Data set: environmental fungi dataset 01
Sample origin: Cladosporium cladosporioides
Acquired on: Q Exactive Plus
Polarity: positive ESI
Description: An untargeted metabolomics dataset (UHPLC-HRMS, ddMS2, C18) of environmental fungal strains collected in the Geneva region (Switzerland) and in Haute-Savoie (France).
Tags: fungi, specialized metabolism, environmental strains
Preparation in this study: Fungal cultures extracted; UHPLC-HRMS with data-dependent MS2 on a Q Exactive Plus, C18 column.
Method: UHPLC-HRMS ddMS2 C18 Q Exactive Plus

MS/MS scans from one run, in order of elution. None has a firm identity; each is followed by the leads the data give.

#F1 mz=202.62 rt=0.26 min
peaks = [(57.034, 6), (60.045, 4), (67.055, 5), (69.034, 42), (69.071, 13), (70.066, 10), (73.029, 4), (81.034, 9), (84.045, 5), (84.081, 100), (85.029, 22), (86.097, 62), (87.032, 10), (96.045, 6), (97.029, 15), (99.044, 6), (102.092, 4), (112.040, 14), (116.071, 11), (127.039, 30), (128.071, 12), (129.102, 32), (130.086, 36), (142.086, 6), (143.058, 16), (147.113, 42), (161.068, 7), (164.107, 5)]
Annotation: No confident formula. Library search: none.

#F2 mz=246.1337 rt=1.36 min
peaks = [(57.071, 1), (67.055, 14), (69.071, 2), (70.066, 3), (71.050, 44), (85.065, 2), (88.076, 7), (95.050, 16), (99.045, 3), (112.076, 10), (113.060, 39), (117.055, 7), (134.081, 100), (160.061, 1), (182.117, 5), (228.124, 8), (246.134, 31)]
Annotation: No confident formula. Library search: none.

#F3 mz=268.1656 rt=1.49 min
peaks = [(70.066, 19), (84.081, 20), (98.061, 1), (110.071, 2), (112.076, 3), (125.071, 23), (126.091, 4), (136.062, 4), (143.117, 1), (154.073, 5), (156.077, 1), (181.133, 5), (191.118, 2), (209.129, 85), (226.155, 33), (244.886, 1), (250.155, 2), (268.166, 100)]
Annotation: No confident formula. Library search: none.

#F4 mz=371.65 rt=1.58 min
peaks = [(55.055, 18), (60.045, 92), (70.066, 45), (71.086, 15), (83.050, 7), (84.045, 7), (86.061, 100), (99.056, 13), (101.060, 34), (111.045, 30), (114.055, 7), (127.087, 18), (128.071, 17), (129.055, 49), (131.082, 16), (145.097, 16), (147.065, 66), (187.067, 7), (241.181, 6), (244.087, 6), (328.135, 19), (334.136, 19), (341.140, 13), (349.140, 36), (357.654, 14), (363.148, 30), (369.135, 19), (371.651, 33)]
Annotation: No confident formula. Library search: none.

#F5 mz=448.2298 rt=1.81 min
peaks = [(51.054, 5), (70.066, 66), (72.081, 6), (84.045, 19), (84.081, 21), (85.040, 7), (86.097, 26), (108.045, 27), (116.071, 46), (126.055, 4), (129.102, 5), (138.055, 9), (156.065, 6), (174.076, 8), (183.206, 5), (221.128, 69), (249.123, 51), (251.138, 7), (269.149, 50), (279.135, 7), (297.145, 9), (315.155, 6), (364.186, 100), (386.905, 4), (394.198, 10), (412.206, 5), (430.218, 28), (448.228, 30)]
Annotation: No confident formula. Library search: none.

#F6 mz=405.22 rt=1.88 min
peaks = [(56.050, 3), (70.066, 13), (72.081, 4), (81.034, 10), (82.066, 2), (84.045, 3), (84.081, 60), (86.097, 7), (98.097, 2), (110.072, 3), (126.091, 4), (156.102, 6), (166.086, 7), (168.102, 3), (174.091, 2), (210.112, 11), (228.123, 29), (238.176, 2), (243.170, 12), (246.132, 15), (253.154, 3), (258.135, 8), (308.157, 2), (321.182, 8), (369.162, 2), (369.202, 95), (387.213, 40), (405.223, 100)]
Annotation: No confident formula. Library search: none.

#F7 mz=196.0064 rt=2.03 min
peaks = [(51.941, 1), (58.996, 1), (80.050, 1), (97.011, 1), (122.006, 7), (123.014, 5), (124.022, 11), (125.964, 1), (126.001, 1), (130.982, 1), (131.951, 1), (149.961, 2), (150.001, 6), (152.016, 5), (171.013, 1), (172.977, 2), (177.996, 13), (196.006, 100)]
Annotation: No confident formula. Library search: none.

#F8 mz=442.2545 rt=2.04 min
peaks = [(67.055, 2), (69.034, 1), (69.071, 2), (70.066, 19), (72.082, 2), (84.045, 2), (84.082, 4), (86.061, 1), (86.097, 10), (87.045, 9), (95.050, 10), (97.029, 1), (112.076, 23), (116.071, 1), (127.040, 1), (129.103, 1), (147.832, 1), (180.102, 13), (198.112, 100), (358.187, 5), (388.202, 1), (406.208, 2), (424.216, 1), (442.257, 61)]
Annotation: No confident formula. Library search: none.

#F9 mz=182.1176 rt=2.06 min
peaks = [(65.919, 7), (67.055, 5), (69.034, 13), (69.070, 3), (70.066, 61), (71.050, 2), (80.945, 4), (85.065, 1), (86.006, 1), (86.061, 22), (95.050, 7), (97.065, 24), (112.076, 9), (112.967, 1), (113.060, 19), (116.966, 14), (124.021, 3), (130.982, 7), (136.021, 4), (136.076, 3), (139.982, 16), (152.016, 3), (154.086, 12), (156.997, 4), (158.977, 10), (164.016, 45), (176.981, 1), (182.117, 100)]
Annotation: No confident formula. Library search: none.

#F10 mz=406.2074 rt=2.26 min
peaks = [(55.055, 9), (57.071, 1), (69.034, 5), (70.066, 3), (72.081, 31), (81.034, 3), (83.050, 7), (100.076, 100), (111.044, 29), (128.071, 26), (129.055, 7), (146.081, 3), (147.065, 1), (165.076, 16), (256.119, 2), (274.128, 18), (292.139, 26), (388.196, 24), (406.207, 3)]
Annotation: No confident formula. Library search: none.

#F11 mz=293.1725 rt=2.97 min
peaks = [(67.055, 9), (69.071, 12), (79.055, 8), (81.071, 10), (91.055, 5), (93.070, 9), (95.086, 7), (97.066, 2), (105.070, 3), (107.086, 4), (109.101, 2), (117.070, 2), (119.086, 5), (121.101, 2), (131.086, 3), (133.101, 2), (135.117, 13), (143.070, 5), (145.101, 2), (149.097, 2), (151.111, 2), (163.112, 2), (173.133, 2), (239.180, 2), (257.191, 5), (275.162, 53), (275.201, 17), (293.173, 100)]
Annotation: No confident formula. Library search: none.

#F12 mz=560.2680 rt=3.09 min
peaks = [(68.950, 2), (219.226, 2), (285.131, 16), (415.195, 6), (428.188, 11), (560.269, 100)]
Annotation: No confident formula. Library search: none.

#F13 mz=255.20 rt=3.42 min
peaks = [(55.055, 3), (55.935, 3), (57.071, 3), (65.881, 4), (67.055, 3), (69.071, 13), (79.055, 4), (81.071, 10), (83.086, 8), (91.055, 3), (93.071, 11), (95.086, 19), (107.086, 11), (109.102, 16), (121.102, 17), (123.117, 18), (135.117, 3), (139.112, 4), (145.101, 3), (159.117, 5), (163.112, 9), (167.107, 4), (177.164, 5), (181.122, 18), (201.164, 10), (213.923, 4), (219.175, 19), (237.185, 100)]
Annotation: No confident formula. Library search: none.

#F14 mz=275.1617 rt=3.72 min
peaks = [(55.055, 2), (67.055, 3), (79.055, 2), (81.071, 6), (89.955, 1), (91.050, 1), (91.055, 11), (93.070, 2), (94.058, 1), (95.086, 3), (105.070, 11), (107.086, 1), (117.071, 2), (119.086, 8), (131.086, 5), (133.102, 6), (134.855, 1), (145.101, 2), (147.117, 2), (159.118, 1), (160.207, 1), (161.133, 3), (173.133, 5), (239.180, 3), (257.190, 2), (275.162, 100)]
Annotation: No confident formula. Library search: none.

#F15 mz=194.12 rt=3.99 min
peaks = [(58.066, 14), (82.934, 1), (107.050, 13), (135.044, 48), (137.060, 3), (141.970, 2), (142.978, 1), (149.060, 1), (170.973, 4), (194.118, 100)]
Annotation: No confident formula. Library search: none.

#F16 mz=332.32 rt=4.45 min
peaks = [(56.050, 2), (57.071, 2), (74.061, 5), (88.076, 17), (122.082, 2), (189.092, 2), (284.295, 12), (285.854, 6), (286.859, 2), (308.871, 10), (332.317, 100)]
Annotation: No confident formula. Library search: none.
